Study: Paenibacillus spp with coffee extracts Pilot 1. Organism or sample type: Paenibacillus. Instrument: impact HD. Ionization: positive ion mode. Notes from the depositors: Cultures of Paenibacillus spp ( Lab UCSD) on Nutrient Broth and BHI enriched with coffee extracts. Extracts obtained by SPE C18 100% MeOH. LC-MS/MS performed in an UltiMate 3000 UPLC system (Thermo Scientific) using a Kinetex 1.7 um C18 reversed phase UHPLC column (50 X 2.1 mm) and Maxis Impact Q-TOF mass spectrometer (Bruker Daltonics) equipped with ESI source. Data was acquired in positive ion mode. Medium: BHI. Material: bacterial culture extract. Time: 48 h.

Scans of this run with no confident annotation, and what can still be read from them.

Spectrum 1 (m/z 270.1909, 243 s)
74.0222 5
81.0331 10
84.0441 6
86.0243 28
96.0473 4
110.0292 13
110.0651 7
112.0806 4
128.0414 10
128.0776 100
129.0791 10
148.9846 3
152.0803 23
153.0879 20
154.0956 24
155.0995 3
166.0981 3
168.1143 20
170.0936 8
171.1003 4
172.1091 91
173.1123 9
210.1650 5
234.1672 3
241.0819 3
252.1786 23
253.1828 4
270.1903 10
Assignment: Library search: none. Formula: undetermined. Mass differences fit H2O to 252.1786.

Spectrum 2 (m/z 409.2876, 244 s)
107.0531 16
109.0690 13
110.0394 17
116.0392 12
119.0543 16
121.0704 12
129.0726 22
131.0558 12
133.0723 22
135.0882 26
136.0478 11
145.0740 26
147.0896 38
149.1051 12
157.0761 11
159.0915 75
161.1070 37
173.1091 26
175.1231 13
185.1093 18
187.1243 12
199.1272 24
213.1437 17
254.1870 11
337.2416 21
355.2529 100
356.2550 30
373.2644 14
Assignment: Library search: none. Formula: undetermined. Mass differences fit 2 H2O to 373.2644. By mass alone: 161.1070 C10H13N2+, 159.0915 C10H11N2+, 157.0761 C10H9N2+. Often a marker: 159.0915 (tryptophan immonium); isomers are possible.

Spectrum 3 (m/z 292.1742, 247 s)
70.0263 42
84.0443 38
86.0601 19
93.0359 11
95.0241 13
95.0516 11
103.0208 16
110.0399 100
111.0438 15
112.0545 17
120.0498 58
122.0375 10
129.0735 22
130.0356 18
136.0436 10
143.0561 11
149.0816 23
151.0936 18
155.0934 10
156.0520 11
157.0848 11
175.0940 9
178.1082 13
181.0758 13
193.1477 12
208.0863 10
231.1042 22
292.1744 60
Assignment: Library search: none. Formula: undetermined. By mass alone: 95.0241 C4H3N2O+, 86.0601 C4H8NO+, 84.0443 C4H6NO+. Often a marker: 84.0443 (glutamate or glutamine fragment); isomers are possible.

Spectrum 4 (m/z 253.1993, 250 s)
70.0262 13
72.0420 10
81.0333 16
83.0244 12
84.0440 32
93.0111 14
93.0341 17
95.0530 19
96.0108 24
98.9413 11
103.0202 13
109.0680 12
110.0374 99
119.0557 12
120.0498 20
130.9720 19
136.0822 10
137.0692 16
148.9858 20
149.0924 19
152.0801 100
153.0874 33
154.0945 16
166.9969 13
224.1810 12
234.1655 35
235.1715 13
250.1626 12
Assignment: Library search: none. Formula: undetermined.

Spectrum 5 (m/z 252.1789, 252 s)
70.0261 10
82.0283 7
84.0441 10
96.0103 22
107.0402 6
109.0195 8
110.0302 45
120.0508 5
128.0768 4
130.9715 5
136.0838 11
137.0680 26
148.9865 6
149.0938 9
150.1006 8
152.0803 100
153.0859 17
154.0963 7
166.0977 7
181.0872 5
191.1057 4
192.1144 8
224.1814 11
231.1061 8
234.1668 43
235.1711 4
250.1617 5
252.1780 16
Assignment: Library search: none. Formula: undetermined. Mass differences fit H2O to 234.1668.

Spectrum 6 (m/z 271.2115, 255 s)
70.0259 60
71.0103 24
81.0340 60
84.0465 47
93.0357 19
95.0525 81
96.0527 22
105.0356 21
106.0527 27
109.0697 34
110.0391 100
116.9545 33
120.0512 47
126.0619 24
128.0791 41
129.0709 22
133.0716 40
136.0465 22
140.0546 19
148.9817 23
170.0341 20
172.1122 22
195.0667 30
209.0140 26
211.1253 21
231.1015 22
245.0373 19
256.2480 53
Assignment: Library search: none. Formula: undetermined.

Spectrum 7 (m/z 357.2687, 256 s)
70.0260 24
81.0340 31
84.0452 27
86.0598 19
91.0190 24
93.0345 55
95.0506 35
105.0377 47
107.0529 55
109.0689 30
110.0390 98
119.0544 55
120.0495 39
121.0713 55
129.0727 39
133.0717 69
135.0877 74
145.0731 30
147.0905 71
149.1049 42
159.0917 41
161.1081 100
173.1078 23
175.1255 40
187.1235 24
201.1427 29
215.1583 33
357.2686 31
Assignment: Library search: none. Formula: undetermined. By mass alone: 86.0598 C4H8NO+, 84.0452 C4H6NO+, 81.0340 C5H5O+. Often a marker: 84.0452 (glutamate or glutamine fragment); isomers are possible.

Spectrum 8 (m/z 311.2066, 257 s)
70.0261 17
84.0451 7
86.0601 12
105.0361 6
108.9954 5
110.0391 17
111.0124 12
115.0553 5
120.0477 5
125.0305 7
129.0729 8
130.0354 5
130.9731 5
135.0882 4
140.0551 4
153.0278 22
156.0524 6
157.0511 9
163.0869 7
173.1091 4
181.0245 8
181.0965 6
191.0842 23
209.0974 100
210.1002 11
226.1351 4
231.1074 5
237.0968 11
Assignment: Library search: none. Formula: undetermined. By mass alone: 86.0601 C4H8NO+, 84.0451 C4H6NO+.

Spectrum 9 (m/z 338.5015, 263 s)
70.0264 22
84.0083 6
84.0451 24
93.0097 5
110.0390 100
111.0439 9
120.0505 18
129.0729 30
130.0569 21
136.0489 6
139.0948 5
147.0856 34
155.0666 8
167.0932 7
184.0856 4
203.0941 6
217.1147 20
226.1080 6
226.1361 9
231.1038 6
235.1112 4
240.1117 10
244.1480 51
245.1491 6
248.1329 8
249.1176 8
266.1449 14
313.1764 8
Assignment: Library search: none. Formula: undetermined. By mass alone: 84.0451 C4H6NO+, 84.0083 C3H2NO2+. Often a marker: 84.0451 (glutamate or glutamine fragment); isomers are possible.

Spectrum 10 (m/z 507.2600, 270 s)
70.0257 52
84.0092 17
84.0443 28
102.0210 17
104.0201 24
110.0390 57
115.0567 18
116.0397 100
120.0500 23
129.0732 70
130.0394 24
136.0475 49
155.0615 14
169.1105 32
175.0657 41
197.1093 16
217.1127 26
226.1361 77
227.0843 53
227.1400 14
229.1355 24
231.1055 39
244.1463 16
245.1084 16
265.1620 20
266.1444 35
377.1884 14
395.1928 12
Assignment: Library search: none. Formula: undetermined. By mass alone: 130.0394 C7H4N3+, 84.0443 C4H6NO+. Often a marker: 84.0443 (glutamate or glutamine fragment); isomers are possible.

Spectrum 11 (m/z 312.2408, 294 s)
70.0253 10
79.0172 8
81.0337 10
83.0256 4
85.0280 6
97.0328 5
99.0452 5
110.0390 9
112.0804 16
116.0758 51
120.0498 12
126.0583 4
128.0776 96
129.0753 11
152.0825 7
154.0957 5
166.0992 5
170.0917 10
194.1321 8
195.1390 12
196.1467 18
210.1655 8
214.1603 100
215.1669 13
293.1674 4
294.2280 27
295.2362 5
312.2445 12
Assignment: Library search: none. Formula: undetermined. By mass alone: 85.0280 C4H5O2+, 81.0337 C5H5O+, 79.0172 C5H3O+.

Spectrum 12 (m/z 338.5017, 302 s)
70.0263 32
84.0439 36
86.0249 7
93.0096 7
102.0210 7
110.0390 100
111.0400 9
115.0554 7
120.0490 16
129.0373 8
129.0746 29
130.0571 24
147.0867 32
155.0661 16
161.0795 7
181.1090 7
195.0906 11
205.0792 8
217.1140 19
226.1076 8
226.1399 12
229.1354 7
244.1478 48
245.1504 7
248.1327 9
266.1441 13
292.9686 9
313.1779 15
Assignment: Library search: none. Formula: undetermined. By mass alone: 84.0439 C4H6NO+. Often a marker: 84.0439 (glutamate or glutamine fragment); isomers are possible.

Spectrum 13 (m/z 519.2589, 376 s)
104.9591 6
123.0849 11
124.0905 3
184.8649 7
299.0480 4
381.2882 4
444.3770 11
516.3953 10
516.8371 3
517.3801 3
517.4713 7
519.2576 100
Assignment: Ion formula probably C27H34F3N4O3+. This scan alone may not settle the call.

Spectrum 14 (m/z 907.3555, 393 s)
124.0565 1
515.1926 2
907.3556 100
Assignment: Ion formula probably C42H60NaO20+. This scan alone may not settle the call. Confidence 0.70.

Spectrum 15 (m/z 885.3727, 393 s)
91.0191 11
119.0548 100
120.0582 9
313.1810 3
337.0131 3
377.0460 14
455.0982 11 C23H19O10+
495.1274 9
531.1339 4
571.1641 14 C25H31O15+
572.1644 4
573.1733 4
611.1920 5
649.2129 39 C31H37O15+
650.2164 14
651.2126 4
689.2446 53
690.2487 20
691.2491 6
729.2740 12
730.2822 5
767.2939 64
768.2957 32 C40H48O15+•
769.2965 8
807.3248 50 C36H55O20+ loss of C6H6
808.3284 27
809.3317 9
885.3722 99 C42H61O20+ (precursor)
Assignment: Ion formula probably C42H61O20+. Another ion of the same compound would help confirm this. Confidence 0.68.

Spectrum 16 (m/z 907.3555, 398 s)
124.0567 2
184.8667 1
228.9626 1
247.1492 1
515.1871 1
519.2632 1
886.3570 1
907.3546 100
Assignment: Ion formula probably C42H60NaO20+. This scan alone may not settle the call.

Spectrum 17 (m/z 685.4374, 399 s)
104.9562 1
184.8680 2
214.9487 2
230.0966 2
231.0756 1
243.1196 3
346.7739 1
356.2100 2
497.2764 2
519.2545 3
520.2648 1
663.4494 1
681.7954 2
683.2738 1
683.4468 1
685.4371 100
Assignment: Ion formula probably C42H63NaO4P+. Another ion of the same compound would help confirm this.

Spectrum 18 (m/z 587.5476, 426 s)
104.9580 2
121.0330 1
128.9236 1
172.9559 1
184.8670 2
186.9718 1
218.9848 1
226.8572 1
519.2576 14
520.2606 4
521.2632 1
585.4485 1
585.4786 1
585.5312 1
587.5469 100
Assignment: Likely inorganic or metal-containing ion. This scan alone may not settle the call. Confidence 0.78.

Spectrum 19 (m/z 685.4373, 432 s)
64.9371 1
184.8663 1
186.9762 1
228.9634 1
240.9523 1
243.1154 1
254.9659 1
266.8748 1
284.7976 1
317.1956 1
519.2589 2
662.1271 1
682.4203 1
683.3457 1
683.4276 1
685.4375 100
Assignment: Ion formula probably C42H63NaO4P+. Another ion of the same compound would help confirm this.
